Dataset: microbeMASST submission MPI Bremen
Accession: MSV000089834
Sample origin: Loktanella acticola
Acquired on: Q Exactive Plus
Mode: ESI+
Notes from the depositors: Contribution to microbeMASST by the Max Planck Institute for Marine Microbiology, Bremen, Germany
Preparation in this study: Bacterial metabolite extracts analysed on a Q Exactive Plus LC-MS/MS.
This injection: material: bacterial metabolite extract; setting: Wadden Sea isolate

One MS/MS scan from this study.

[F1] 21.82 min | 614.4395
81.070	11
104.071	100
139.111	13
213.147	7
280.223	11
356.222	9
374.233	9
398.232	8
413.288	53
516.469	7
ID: Likely formula C32H65NO6S ([M+Na]+, ion C32H65NNaO6S+). Class: Fatty Acyls. This ion alone may not settle the call.
